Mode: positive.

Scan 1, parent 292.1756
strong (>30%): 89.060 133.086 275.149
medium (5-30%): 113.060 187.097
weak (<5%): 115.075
C13H26NO6+; most likely C13H22O6 as [M+NH4]+. No structure assigned. Elutes at 179 s.
Fragment ions: 275.149 C13H23O6+ loss of NH3 | 187.097 C9H15O4+ | 133.086 C6H13O3+ | 113.060 C6H9O2+ | 89.060 C4H9O2+

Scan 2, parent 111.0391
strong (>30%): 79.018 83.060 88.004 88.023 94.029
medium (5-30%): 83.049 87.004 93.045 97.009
Unknown. Elutes at 180 s.

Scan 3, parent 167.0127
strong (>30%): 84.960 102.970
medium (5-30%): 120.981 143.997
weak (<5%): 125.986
Reads as inorganic or metal-containing ion. Elutes at 180 s.

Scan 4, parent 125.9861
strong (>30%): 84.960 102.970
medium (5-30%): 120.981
Likely calcium adduct ion: CaC3H4NO2+. Elutes at 183 s.

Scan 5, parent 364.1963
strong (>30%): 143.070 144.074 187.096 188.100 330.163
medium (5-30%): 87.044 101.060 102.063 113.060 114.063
Composition C16H30NO8+; not identified further. This scan alone may not settle the call. Some main peaks are unassigned, so the spectrum may be mixed. Elutes at 184 s.

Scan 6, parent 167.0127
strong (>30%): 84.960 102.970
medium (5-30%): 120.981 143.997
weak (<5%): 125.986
Reads as inorganic or metal-containing ion. Elutes at 187 s.

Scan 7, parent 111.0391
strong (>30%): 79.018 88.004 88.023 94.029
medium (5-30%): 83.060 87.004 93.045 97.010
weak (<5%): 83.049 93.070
No confident match or formula. Elutes at 192 s.

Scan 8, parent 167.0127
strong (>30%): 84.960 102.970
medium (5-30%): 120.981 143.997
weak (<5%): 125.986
Reads as inorganic or metal-containing ion. Elutes at 193 s.

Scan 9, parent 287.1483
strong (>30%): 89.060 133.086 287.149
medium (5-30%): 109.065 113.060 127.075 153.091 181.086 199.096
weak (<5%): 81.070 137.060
Best ion formula, uncertain: C14H23O6+. The call may need more than this one scan. Elutes at 194 s.
Fragment ions: 287.149 precursor | 199.096 C10H15O4+ loss of C4H8O2 | 181.086 C10H13O3+ | 153.091 C9H13O2+ | 137.060 C8H9O2+ | 133.086 C6H13O3+ | 127.075 C7H11O2+ | 113.060 C6H9O2+ | 109.065 C7H9O+ | 89.060 C4H9O2+ | 81.070 C6H9+

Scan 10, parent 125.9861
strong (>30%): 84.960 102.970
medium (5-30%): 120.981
Likely calcium adduct ion: CaC3H4NO2+. Elutes at 194 s.

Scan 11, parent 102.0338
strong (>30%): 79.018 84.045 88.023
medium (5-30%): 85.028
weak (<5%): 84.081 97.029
No annotation. Elutes at 197 s.

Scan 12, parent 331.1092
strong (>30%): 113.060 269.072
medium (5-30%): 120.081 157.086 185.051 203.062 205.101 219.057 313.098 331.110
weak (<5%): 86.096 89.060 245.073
Mass differences fit H2O to 313.098. Formula candidates: C17H16FN2O4+ (100% of fragment height). If right, neutral C17H15FN2O4, [M+H]+. If C17H16FN2O4+: main product ions: 313.098 C17H14FN2O3+, 269.072 C15H10FN2O2+, 219.057 C11H8FN2O2+, 203.062 C11H8FN2O+, 185.051 C11H6FN2+, 120.081 C8H10N+, 113.060 C6H9O2+. Elutes at 198 s.

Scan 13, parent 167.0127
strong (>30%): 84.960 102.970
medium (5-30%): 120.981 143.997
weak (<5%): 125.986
Reads as inorganic or metal-containing ion. Elutes at 200 s.

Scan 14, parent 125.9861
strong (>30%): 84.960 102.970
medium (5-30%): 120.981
Likely calcium adduct ion: CaC3H4NO2+. Elutes at 200 s.

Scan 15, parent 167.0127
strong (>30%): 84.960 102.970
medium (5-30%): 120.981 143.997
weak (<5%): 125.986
Reads as inorganic or metal-containing ion. Elutes at 206 s.

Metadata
Sample origin: Homo sapiens
Instrument: Q Exactive
Sample: extract: methanol-water (1:1); material: tooth powder; method: C18 reverse phase, ESI positive, Q Exactive; clinical group: no disease reported
Data set: phase2 1000 teeth
Keywords: Teeth, Stains
